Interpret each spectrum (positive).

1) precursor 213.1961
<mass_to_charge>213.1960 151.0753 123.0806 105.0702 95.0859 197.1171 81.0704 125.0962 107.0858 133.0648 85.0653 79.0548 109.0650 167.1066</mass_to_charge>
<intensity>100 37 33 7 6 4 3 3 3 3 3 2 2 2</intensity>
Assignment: Tentative composition C12H25N2O+. Another ion of the same compound would help confirm this. tR 2.7 min.

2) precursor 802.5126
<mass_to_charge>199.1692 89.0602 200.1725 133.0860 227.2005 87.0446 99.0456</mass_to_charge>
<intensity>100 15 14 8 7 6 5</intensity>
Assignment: Low-mass fragments fit 133.0860 C6H13O3+, 89.0602 C4H9O2+, 87.0446 C4H7O2+. Formula: undetermined. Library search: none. tR 5.1 min.

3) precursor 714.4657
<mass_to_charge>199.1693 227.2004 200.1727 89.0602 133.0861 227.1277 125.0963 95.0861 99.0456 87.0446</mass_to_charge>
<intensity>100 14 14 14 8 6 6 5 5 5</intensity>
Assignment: Ion C34H68NO14+, likely [M+NH4]+ of C34H64O14; structure open. tR 5.1 min.
Fragment ions: 227.2004 C14H27O2+ | 227.1277 C12H19O4+ | 199.1693 C12H23O2+ | 133.0861 C6H13O3+ | 125.0963 C8H13O+ | 95.0861 C7H11+ | 89.0602 C4H9O2+ | 87.0446 C4H7O2+

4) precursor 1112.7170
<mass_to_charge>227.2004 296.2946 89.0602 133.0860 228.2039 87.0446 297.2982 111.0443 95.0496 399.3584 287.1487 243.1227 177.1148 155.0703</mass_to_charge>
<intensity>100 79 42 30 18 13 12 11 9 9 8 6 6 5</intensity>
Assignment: Low-mass fragments fit 155.0703 C8H11O3+, 133.0860 C6H13O3+, 111.0443 C6H7O2+, 95.0496 C6H7O+, 89.0602 C4H9O2+, 87.0446 C4H7O2+. Often a marker: 133.0860 (polyethylene glycol unit), 89.0602 (polyethylene glycol unit); isomers are possible. Formula: undetermined. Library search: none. tR 5.2 min.

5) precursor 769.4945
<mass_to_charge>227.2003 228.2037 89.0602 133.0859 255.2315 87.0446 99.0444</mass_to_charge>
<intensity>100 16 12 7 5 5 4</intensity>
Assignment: Low-mass fragments fit 133.0859 C6H13O3+, 89.0602 C4H9O2+. Formula: undetermined. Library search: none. tR 5.3 min.

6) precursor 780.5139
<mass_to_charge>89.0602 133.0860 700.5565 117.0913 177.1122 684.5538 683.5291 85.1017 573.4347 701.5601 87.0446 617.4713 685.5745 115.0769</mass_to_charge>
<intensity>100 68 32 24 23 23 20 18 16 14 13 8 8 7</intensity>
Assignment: Tentative composition C36H78NO14S+. tR 6.8 min.
Chance of each structure for C36H74O14S [M+NH4]+: CCCCCCCCCCCCCCCCOCCOCCOCCOCCOCCOCCOCCOCCOCCOCCOS(=O)(=O)O 49% | other 51%
Fragment ions: 683.5291 C36H75O11+ (loss of H3NO3S) | 177.1122 C8H17O4+ | 133.0860 C6H13O3+ | 117.0913 C6H13O2+ | 89.0602 C4H9O2+ | 87.0446 C4H7O2+ | 85.1017 C6H13+

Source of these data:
Listed for the study as a whole: Homo sapiens, environmental samples
Mass spectrometer: Orbitrap (Q-Exactive)
Study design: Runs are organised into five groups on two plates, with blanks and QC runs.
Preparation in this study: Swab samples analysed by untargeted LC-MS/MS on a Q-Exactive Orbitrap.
Sample metadata: material: swab
Repository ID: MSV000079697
